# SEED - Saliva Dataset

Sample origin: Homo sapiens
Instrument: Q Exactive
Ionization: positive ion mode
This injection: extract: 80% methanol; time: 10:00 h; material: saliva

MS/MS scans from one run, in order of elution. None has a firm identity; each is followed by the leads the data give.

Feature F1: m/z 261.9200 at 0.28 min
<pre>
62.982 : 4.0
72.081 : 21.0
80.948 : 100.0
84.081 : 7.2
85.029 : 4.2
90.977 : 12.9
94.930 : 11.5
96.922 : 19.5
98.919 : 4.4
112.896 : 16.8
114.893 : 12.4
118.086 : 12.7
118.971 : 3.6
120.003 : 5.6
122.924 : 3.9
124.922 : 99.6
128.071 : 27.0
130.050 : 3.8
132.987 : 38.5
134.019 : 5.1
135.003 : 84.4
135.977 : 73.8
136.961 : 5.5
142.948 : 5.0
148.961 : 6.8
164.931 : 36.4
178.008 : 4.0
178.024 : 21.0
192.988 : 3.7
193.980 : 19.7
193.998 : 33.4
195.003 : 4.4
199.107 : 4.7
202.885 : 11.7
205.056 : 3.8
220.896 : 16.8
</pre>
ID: Likely inorganic or metal-containing ion.

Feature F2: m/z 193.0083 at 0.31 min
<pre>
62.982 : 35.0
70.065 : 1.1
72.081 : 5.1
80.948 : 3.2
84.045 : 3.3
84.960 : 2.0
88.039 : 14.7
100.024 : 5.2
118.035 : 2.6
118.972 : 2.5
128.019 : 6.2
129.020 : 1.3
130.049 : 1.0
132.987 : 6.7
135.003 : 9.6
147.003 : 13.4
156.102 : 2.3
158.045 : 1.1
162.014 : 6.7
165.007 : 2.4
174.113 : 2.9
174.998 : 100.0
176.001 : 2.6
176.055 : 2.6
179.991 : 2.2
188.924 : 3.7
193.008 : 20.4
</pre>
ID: Losses from the precursor: H2O to 174.998, CH2O2 to 147.003.

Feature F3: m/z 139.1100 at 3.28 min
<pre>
55.018 : 3.2
55.055 : 14.4 C4H7+ (C5H8O lost)
56.965 : 100.0
57.034 : 3.0
67.055 : 12.7 C5H7+ (C4H8O lost)
69.034 : 2.1
69.070 : 47.1 C5H9+ (C4H6O lost)
70.074 : 1.4
71.049 : 1.6
74.097 : 47.3
74.975 : 2.3
79.054 : 14.6 C6H7+ (C3H8O lost)
81.070 : 31.9 C6H9+ (C3H6O lost)
82.073 : 1.4
83.049 : 9.0 C5H7O+ (C4H8 lost)
83.086 : 2.0
93.070 : 34.8 C7H9+ (C2H6O lost)
94.073 : 1.7
95.086 : 35.7 C7H11+ (C2H4O lost)
96.089 : 1.5
97.065 : 13.2 C6H9O+ (C3H6 lost)
97.101 : 7.1 C7H13+ (C2H2O lost)
97.991 : 6.9
98.984 : 2.0
111.117 : 4.8 C8H15+ (CO lost)
113.964 : 1.8
114.089 : 3.6
116.002 : 5.5
116.965 : 7.0
116.972 : 2.0
121.101 : 33.7 C9H13+ (H2O lost)
122.105 : 1.9
134.012 : 2.0
139.112 : 65.1 precursor
</pre>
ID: Composition C9H15O+; not identified further.

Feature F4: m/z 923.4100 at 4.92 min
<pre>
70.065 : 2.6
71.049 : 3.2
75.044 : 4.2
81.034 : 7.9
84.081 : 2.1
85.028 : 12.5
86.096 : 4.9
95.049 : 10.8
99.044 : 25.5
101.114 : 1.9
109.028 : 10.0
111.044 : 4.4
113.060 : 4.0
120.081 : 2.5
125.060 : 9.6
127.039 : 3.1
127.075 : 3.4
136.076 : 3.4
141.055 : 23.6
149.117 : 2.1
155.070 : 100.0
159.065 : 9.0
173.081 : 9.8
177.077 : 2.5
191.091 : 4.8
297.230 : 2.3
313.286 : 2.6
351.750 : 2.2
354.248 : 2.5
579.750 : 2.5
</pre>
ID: Low-mass fragments fit 159.065 C7H11O4+, 155.070 C8H11O3+, 141.055 C7H9O3+, 125.060 C7H9O2+, 109.028 C6H5O2+, 99.044 C5H7O2+, 95.049 C6H7O+, 85.028 C4H5O2+, 81.034 C5H5O+.

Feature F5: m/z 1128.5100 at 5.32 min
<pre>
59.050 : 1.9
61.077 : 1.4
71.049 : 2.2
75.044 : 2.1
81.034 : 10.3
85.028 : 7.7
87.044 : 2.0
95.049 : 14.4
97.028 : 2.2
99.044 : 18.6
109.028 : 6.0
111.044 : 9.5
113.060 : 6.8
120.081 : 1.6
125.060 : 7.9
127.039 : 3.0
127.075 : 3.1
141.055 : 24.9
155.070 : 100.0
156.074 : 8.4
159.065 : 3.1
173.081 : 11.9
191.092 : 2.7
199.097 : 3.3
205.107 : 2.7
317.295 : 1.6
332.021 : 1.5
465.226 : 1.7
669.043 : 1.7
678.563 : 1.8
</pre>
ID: Low-mass fragments fit 173.081 C8H13O4+, 155.070 C8H11O3+, 141.055 C7H9O3+, 125.060 C7H9O2+, 113.060 C6H9O2+, 111.044 C6H7O2+, 109.028 C6H5O2+, 99.044 C5H7O2+, 95.049 C6H7O+, 85.028 C4H5O2+, 81.034 C5H5O+.

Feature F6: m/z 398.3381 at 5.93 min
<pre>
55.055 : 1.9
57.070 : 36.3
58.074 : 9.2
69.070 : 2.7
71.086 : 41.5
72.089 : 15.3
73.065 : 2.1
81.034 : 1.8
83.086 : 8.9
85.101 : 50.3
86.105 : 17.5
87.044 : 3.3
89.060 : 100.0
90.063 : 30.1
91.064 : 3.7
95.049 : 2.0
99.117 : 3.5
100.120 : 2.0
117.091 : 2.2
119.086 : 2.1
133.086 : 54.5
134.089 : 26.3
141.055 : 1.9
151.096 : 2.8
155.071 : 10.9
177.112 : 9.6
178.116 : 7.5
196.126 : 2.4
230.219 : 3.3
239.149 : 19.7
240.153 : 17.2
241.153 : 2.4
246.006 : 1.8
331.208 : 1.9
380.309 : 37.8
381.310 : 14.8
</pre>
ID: Low-mass fragments fit 155.071 C8H11O3+, 133.086 C6H13O3+, 89.060 C4H9O2+, 85.101 C6H13+, 83.086 C6H11+, 71.086 C5H11+, 57.070 C4H9+.

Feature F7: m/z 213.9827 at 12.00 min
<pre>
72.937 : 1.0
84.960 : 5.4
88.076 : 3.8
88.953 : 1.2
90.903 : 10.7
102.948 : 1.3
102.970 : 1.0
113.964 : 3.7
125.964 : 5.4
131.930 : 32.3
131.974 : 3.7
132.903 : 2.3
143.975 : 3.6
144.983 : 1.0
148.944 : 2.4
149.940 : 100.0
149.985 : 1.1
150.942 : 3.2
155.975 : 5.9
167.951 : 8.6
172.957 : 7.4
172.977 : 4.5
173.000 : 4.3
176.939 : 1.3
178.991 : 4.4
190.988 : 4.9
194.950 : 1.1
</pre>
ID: Likely inorganic or metal-containing ion.
